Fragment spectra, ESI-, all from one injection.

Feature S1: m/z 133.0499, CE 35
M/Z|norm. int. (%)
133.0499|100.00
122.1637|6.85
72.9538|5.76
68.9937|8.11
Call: Ion formula C5H9O4-; adduct and structure open. RT = 26.5 min

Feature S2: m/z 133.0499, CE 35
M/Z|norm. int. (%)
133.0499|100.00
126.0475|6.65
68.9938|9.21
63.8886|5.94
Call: Tentative composition C5H9O4-. RT = 27.3 min

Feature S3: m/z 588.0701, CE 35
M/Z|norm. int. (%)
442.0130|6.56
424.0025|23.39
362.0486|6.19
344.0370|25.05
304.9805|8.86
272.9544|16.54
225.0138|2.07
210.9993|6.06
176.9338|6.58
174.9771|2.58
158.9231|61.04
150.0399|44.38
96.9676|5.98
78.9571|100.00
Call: [M-H]- of C16H25N5O15P2; a weak lead is GDP-L-fucose, CC1OC(OP(=O)(O)OP(=O)(O)OCC2OC(n3cnc4c(=O)[nH]c(N)nc43)C(O)C2O)C(O)C(O)C1O or something close to it. Much of the strong signal is not assigned to this ion. RT = 10.3 min

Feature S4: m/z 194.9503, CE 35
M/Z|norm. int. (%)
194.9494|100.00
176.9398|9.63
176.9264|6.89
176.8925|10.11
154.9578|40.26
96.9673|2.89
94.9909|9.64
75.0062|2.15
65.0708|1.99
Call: Likely inorganic or metal-containing ion. Estimated probability 0.80. RT = 20.5 min

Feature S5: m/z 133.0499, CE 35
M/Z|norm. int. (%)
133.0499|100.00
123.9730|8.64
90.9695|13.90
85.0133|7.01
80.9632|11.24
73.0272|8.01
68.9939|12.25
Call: Ion formula C5H9O4-; adduct and structure open. This scan alone may not settle the call. RT = 19.2 min

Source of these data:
Organism or sample type: Mus musculus
MS platform: Thermo Q Exactive Orbitrap
Material: fetal brain
Genotype: wild type dam
Time: embryonic day 15
Health: normal pregnancy (euglycemic)
Treatment: 13C-glucose infusion of dam for 3 hours
Sample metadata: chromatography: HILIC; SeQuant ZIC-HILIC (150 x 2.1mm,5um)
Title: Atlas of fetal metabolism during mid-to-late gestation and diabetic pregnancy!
